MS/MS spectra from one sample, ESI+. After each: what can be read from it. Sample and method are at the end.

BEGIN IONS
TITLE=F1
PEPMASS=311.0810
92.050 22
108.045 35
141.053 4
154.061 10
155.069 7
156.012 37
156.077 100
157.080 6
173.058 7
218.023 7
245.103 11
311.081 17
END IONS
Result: Likely Sulfadimethoxine, COc1cc(NS(=O)(=O)c2ccc(N)cc2)nc(OC)n1 (C12H14N4O4S, [M+H]+). Class: Benzene and substituted derivatives. It comes off at 232 s.
Annotated peaks: 92.050 C6H6N+; 108.045 C6H6NO+; 154.061 C6H8N3O2+; 156.012 C6H6NO2S+; 156.077 C6H10N3O2+; 218.023 C6H8N3O4S+; 245.103 C12H13N4O2+; 311.081 C12H15N4O4S+ (precursor)
Structure candidates for C12H14N4O4S [M+H]+, most likely first: Sulfadimethoxine, COc1cc(NS(=O)(=O)c2ccc(N)cc2)nc(OC)n1: 0.79; sulphamoprine, COc1cc(OC)nc(NS(=O)(=O)c2ccc(N)cc2)n1: 0.09; Sulfadoxine, COc1ncnc(NS(=O)(=O)c2ccc(N)cc2)c1OC: 0.05; other: 0.07

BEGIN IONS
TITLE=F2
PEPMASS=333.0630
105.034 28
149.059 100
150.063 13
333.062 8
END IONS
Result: Likely Sulfadimethoxine, COc1cc(NS(=O)(=O)c2ccc(N)cc2)nc(OC)n1 (C12H14N4O4S, [M+Na]+). Class: Benzene and substituted derivatives. This ion alone may not settle the call. It comes off at 232 s.
Annotated peaks: 105.034 C7H5O+; 333.062 C12H14N4NaO4S+ (precursor)

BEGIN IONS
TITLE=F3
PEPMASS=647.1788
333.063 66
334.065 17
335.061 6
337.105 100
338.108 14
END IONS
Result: Candidate ion formulas, none certain: C27H35O18+ (97% of fragment height); C34H31O13+ (97% of fragment height). It comes off at 233 s.

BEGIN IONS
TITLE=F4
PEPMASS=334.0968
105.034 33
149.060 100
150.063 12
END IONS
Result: Unknown. It comes off at 240 s.

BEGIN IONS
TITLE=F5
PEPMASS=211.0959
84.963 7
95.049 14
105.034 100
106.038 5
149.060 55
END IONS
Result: Tentatively 2-(2-Hydroxyethoxy)ethyl benzoate, O=C(OCCOCCO)c1ccccc1 (C11H14O4, [M+H]+). Class: Benzene and substituted derivatives. A better scan would help confirm this. It comes off at 245 s.
Annotated peaks: 95.049 C6H7O+; 105.034 C7H5O+; 149.060 C9H9O2+
Structure candidates for C11H14O4 [M+H]+, most likely first: 2-(2-Hydroxyethoxy)ethyl benzoate, O=C(OCCOCCO)c1ccccc1: 0.69; other: 0.31

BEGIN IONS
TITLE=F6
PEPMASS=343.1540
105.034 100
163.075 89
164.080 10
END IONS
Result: Tentatively Di(propylene glycol) dibenzoate, CC(COCC(C)OC(=O)c1ccccc1)OC(=O)c1ccccc1 (C20H22O5, [M+H]+). Class: Benzene and substituted derivatives. It comes off at 260 s.
Annotated peaks: 105.034 C7H5O+; 163.075 C10H11O2+
Structure candidates for C20H22O5 [M+H]+, most likely first: Di(propylene glycol) dibenzoate, CC(COCC(C)OC(=O)c1ccccc1)OC(=O)c1ccccc1: 0.61; 2-(2-benzoyloxypropoxy)propyl benzoate, CC(COC(=O)c1ccccc1)OCC(C)OC(=O)c1ccccc1: 0.11; 3-(3-benzoyloxypropoxy)propyl benzoate, O=C(OCCCOCCCOC(=O)c1ccccc1)c1ccccc1: 0.10; 2-(1-benzoyloxypropan-2-yloxy)propyl benzoate, CC(COC(=O)c1ccccc1)OC(C)COC(=O)c1ccccc1: 0.09; other: 0.09

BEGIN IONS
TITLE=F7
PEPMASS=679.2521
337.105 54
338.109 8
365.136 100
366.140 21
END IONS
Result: Candidate ion formulas, none certain: C40H39O10+ (96% of fragment height). It comes off at 261 s.

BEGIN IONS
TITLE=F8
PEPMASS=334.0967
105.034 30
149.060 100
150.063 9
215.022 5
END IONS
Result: No confident match or formula. It comes off at 275 s.

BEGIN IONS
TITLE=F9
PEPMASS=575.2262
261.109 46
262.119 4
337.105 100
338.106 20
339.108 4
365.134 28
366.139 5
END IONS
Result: Tentative composition C31H36NaO9+. It comes off at 279 s.
Annotated peaks: 261.109 C13H18NaO4+; 365.134 C20H22NaO5+

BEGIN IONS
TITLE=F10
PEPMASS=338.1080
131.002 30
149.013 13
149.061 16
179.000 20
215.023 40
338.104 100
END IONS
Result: Tentative composition C18H18NaO5+. The selected precursor is its M+1 isotope peak. It comes off at 281 s.

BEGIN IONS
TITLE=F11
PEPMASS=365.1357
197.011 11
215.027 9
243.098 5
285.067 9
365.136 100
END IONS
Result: Tentative composition C20H22NaO5+. A better scan would help confirm this. It comes off at 281 s.

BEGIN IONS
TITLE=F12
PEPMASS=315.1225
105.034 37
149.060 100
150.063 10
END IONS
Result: Tentatively Diethylene glycol dibenzoate, O=C(OCCOCCOC(=O)c1ccccc1)c1ccccc1 (C18H18O5, [M+H]+). It comes off at 294 s.
Annotated peaks: 105.034 C7H5O+; 149.060 C9H9O2+
Structure candidates for C18H18O5 [M+H]+, most likely first: Diethylene glycol dibenzoate, O=C(OCCOCCOC(=O)c1ccccc1)c1ccccc1: 0.56; other: 0.44

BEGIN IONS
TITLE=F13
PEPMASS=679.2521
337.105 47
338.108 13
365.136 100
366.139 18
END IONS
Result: Candidate ion formulas, none certain: C40H39O10+ (100% of fragment height). It comes off at 295 s.

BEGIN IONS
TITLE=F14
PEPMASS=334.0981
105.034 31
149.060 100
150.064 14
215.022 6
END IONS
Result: Unassigned. It comes off at 306 s.

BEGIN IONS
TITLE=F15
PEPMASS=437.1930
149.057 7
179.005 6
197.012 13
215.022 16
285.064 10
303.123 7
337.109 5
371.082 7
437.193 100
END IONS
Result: Tentative composition C24H30NaO6+. A better scan would help confirm this. It comes off at 350 s.

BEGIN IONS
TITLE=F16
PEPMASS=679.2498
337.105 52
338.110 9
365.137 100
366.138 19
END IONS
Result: Candidate ion formulas, none certain: C29H43O18+ (96% of fragment height). It comes off at 356 s.

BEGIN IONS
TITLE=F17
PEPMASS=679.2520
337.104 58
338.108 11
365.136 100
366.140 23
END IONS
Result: C38H40NaO10+; most likely C19H20O5 as [2M+Na]+. No structure assigned. This ion alone may not settle the call. It comes off at 389 s.

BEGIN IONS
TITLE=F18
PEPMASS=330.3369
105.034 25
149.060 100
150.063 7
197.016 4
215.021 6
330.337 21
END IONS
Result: Ion formula C20H44NO2+; adduct and structure open. It comes off at 409 s.

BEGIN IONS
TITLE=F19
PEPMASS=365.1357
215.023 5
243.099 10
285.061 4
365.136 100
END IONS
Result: C20H22NaO5+; most likely C20H22O5 as [M+Na]+. No structure assigned. Class: Benzene and substituted derivatives. A better scan would help confirm this. It comes off at 423 s.
Annotated peaks: 243.099 C13H16NaO3+; 365.136 C20H22NaO5+ (precursor)
Structure candidates for C20H22O5 [M+Na]+, most likely first: Di(propylene glycol) dibenzoate, CC(COCC(C)OC(=O)c1ccccc1)OC(=O)c1ccccc1: 0.20; 2-(2-benzoyloxypropoxy)propyl benzoate, CC(COC(=O)c1ccccc1)OCC(C)OC(=O)c1ccccc1: 0.11; 3-(3-benzoyloxypropoxy)propyl benzoate, O=C(OCCCOCCCOC(=O)c1ccccc1)c1ccccc1: 0.08; other: 0.61

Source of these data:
Acquired on: maXis
Method: C18 RP-UPLC maXis Impact positive mode
Run type: blank
Repository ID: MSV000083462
